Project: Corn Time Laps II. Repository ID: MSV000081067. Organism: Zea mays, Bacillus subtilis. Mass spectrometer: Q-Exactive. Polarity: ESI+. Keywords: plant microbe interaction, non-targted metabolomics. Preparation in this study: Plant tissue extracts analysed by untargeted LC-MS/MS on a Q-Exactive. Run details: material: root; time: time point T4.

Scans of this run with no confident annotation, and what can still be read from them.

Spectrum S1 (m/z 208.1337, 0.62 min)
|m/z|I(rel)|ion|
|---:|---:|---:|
|84.9598|0.08||
|87.0442|0.32|C4H7O2+|
|92.9549|0.03||
|107.1147|0.03||
|122.0963|0.56|C8H12N+ (C4H6O2 lost)|
|135.0305|0.03||
|149.0598|0.29|C9H9O2+ (C3H9N lost)|
|165.0429|0.04||
|167.0539|0.06||
|174.9848|0.04||
|178.0496|0.05||
|180.0658|0.07||
|184.9692|0.07||
|208.1332|1.00|C12H18NO2+ precursor|
Assignment: The ion is C12H18NO2+. A better scan would help confirm this.

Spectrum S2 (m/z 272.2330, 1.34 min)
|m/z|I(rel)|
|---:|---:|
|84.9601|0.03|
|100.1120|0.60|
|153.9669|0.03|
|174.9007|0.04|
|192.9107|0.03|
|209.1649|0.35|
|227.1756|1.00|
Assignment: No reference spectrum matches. Candidate ion formulas, none certain: C14H30N3O2+ (score 0.54, explains 72%). Top candidate: [M+H]+ of C14H29N3O2. Under C14H30N3O2+: main product ions: 227.1756 C12H23N2O2+, 209.1649 C12H21N2O+, 100.1120 C6H14N+. Losses from the precursor: C2H7N to 227.1756.

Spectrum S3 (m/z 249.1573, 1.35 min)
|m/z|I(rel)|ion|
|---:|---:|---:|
|82.0652|0.16|C5H8N+|
|115.0752|0.05|C6H11O2+|
|152.0701|0.24|C8H10NO2+ (C4H12NNa lost)|
|158.8759|0.03||
|190.0854|0.04||
|192.1021|0.14||
|221.1283|0.17||
|249.1572|1.00|C12H22N2NaO2+ precursor|
Assignment: [M+Na]+ of C12H22N2O2; best candidate, uncertain: 1,8-diazacyclotetradecane-2,7-dione, O=C1CCCCC(=O)NCCCCCCN1. This ion alone may not settle the call.

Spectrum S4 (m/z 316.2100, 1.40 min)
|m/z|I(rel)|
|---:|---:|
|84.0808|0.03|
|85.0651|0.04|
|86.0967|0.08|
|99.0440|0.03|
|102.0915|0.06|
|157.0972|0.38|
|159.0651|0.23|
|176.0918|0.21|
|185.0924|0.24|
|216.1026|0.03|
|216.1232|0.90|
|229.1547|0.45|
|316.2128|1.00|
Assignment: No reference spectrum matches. No formula scored well. Fragments with one fitting formula: 102.0915 C5H12NO+, 86.0967 C5H12N+.

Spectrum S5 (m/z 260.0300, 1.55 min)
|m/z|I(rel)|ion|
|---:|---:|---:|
|196.9596|0.15|C8H6BrO+ (C2H9NO lost)|
|214.9704|0.11|C8H8BrO2+ (C2H7N lost)|
|241.9930|0.04||
|242.0175|1.00|C10H13BrNO+ (H2O lost)|
|260.0279|0.04|C10H15BrNO2+ precursor|
Assignment: Best ion formula, uncertain: C10H15BrNO2+.

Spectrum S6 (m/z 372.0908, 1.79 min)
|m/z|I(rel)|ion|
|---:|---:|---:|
|89.0597|0.10|C4H9O2+|
|119.0490|0.06|C8H7O+|
|133.0858|0.09|C6H13O3+|
|147.0441|1.00|C9H7O2+|
|163.0388|0.13|C9H7O3+|
Assignment: Best ion formula, uncertain: C15H18NO10+.

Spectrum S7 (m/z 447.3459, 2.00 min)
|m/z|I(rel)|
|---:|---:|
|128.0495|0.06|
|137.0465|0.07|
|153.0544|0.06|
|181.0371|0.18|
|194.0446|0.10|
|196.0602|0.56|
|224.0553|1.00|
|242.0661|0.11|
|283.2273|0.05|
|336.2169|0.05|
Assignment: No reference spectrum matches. No formula scored well. Fragments with one fitting formula: 153.0544 C8H9O3+, 128.0495 C9H6N+.

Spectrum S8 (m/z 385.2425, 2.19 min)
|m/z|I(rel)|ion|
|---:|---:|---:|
|75.0443|0.04||
|81.0702|0.12|C6H9+|
|83.0493|1.00|C5H7O+|
|87.0441|0.23|C4H7O2+|
|89.0596|0.04|C4H9O2+|
|91.9305|0.04||
|99.0440|0.05|C5H7O2+|
|101.0598|0.17|C5H9O2+|
|109.0646|0.03||
|127.0752|0.35|C7H11O2+|
|129.0908|0.17|C7H13O2+|
|141.0912|0.14|C8H13O2+|
|159.1025|0.13|C8H15O3+|
|385.2437|0.05|C17H37O9+ precursor|
Assignment: Likely formula C17H36O9 ([M+H]+, ion C17H37O9+).

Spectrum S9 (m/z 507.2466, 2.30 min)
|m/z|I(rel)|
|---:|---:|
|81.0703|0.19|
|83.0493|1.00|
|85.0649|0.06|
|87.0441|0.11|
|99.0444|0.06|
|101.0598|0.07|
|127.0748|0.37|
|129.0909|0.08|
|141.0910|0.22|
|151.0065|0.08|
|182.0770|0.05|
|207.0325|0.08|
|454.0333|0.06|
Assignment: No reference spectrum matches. No formula scored well. Fragments with one fitting formula: 141.0910 C8H13O2+, 129.0909 C7H13O2+, 101.0598 C5H9O2+, 99.0444 C5H7O2+, 87.0441 C4H7O2+, 85.0649 C5H9O+, 83.0493 C5H7O+, 81.0703 C6H9+.

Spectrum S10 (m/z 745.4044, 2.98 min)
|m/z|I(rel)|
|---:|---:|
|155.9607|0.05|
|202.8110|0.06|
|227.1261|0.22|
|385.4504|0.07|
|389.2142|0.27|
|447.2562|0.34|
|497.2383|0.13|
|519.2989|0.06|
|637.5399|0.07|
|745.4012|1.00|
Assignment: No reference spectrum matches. Candidate ion formulas, none certain: C41H58N2NaO9+ (score 0.11, explains 68%).

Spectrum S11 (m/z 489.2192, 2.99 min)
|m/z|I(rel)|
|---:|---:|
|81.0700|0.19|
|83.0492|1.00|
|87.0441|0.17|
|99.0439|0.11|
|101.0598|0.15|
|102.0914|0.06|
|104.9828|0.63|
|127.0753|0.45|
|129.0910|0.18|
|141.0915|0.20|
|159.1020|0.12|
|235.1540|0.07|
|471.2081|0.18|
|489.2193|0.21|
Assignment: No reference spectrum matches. Candidate ion formulas, none certain: C20H41O9S2+ (score 0.86, explains 92%). Top candidate: [M+H]+ of C20H40O9S2. Under C20H41O9S2+: assigned ions: 471.2081 C20H39O8S2+, 159.1020 C8H15O3+, 141.0915 C8H13O2+, 129.0910 C7H13O2+, 127.0753 C7H11O2+, 101.0598 C5H9O2+, 99.0439 C5H7O2+, 87.0441 C4H7O2+, 83.0492 C5H7O+, 81.0700 C6H9+. Losses from the precursor: H2O to 471.2081.

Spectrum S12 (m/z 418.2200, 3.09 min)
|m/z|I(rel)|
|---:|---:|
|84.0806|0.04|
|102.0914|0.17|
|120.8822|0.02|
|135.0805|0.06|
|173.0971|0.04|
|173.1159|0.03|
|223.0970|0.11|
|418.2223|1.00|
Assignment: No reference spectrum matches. No formula scored well. Fragments with one fitting formula: 135.0805 C9H11O+, 102.0914 C5H12NO+, 84.0806 C5H10N+. Possible markers: 84.0806 (lysine or pipecolate immonium).

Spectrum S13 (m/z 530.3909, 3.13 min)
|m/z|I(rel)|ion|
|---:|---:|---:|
|81.0700|0.17|C6H9+|
|83.0493|1.00|C5H7O+|
|85.0650|0.05|C5H9O+|
|87.0440|0.17|C4H7O2+|
|99.0437|0.10|C5H7O2+|
|101.0599|0.05|C5H9O2+|
|127.0753|0.77|C7H11O2+|
|129.0911|0.09|C7H13O2+|
|141.0908|0.33|C8H13O2+|
|275.1865|0.05||
|298.6780|0.05||
|333.2249|0.05||
|351.2363|0.08||
|485.3317|0.22|C23H49O10+ (C2H7N lost)|
Assignment: Likely formula C25H52O10 ([M+NH4]+, ion C25H56NO10+).

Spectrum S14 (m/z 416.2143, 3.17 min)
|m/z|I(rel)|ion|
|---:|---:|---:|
|85.1031|0.04||
|104.9829|0.75|C3NNaO2+•|
|115.0756|0.10|C6H11O2+|
|117.0909|0.39|C6H13O2+|
|175.1318|0.05||
|193.1424|0.06||
|236.1166|0.06|C13H15N3Na+|
|318.3372|0.06||
|353.1450|1.00||
|353.2718|0.06||
|371.1565|0.61|C18H24N2NaO5+ (C2H7N lost)|
Assignment: Best ion formula, uncertain: C20H31N3NaO5+. A better scan would help confirm this.

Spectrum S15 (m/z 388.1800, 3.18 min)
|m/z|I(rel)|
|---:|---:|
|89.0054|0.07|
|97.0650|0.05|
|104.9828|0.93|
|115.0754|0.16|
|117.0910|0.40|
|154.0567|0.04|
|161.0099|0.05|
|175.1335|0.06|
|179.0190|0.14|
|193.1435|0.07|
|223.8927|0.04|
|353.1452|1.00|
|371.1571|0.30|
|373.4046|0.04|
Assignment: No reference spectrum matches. No formula scored well. Fragments with one fitting formula: 117.0910 C6H13O2+, 115.0754 C6H11O2+.

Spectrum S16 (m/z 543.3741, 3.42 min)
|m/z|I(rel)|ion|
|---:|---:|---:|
|81.0701|0.23|C6H9+|
|83.0494|1.00|C5H7O+|
|85.0650|0.05|C5H9O+|
|87.0442|0.20|C4H7O2+|
|101.0598|0.10|C5H9O2+|
|109.0647|0.06|C7H9O+|
|127.0754|0.62|C7H11O2+|
|129.0912|0.10|C7H13O2+|
|141.0911|0.20|C8H13O2+|
|275.1853|0.05|C14H27O5+|
Assignment: Best ion formula, uncertain: C26H55O11+.

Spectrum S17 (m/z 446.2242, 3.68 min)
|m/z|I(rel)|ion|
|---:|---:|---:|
|89.0055|0.05|C3H5OS+|
|104.9828|0.70||
|115.0753|0.25|C6H11O2+|
|117.0910|1.00|C6H13O2+|
|140.0679|0.05||
|145.0139|0.04||
|161.0091|0.13||
|163.0241|0.03||
|173.1171|0.05|C9H17O3+|
|175.1332|0.21|C9H19O3+|
|179.0198|0.09|C6H11O2S2+|
|237.0615|0.10|C9H17O3S2+|
|411.1876|0.82|C18H35O6S2+ (H2O + NH3 lost)|
|429.1991|0.12|C18H37O7S2+ (NH3 lost)|
Assignment: Best ion formula, uncertain: C18H40NO7S2+.

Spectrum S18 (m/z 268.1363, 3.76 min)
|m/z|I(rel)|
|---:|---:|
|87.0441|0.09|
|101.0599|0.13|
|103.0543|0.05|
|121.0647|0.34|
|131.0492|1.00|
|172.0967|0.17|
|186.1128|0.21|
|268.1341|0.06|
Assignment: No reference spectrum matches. Candidate ion formulas, none certain: C14H22NO2S+ (score 0.26, explains 62%). Fragments with one fitting formula: 121.0647 C8H9O+, 103.0543 C8H7+, 101.0599 C5H9O2+, 87.0441 C4H7O2+.

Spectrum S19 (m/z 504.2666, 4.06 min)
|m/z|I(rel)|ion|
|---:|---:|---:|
|104.9828|0.46||
|107.0488|0.07|C7H7O+|
|115.0753|0.37|C6H11O2+|
|117.0912|1.00|C6H13O2+|
|145.0141|0.08||
|160.9219|0.06||
|161.0087|0.07||
|175.1335|0.42|C9H19O3+|
|247.7748|0.05||
|253.0354|0.06|C12H13O2S2+|
|361.1103|0.06||
|447.3467|0.08||
|469.2281|0.65|C21H41O7S2+ (H2O + NH3 lost)|
|487.4492|0.05||
Assignment: Best ion formula, uncertain: C21H46NO8S2+.

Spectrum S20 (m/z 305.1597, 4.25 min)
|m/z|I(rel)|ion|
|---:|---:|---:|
|111.0075|0.04|C5H3O3+|
|129.0183|1.00|C5H5O4+|
|139.0026|0.13||
|157.0132|0.21|C6H5O5+|
|185.0809|0.39|C9H13O4+|
Assignment: Tentatively 5-butoxy-3-butoxycarbonyl-3-hydroxy-5-oxopentanoic acid, CCCCOC(=O)CC(O)(CC(=O)O)C(=O)OCCCC or a related isomer (C14H24O7, [M+H]+). Likely class: Carboxylic acids and derivatives.
Ranked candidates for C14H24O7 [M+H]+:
0.36 5-butoxy-3-butoxycarbonyl-3-hydroxy-5-oxopentanoic acid, CCCCOC(=O)CC(O)(CC(=O)O)C(=O)OCCCC
0.22 1,3-Dibutyl citrate, CCCCOC(=O)CC(O)(CC(=O)OCCCC)C(=O)O
0.03 CCCCOC(=O)CC(O)(CC(=O)OCC)C(=O)OCC
0.39 not listed

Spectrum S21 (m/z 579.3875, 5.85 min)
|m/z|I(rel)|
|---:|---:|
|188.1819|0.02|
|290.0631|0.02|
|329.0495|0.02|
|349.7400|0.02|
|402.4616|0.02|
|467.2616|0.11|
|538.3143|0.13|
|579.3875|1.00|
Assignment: The ion is C31H56NaO8+. This ion alone may not settle the call.
